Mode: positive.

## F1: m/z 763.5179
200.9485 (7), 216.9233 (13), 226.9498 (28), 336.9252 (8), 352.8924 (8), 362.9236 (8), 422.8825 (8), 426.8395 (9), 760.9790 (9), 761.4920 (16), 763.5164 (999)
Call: Ion formula probably C38H76NaO13+. A better scan would help confirm this. RT = 8.2 min

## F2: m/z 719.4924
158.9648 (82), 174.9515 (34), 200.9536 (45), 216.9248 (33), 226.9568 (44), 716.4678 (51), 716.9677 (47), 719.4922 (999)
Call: Ion formula probably C36H72NaO12+. This ion alone may not settle the call. RT = 8.2 min

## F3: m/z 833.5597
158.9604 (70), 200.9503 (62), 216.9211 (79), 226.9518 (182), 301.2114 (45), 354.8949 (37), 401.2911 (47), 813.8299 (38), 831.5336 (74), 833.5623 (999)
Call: Ion formula probably C42H82NaO14+. This ion alone may not settle the call. RT = 8.3 min

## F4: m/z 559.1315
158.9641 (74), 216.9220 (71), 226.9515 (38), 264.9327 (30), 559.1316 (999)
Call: Reads as siloxane background ion. A better scan would help confirm this. Confidence 0.93. RT = 8.3 min

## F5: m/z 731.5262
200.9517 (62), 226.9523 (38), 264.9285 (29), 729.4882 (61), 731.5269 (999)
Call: Ion formula probably C38H76NaO11+. A better scan would help confirm this. RT = 8.7 min

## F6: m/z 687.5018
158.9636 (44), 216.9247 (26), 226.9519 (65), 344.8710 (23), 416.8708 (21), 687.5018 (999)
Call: Reads as inorganic or metal-containing ion. Confidence 0.65. RT = 8.7 min

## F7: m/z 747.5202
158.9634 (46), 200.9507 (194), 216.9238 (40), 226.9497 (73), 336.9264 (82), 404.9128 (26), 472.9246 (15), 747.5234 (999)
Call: Ion formula probably C38H76NaO12+. A better scan would help confirm this. RT = 8.8 min

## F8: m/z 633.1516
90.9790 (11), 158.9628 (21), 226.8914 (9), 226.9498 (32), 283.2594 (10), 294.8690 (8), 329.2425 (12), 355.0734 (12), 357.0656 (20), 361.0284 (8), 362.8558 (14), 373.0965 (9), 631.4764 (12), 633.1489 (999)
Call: Ion formula probably C33H31Cl2N4O3S+. A better scan would help confirm this. RT = 8.9 min

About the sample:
Source given for the study: Marine Sediment
Mass spectrometer: impact
Sample: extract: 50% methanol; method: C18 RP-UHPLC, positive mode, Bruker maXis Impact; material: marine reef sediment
Title: SEED Sediment Samples Dec 2018
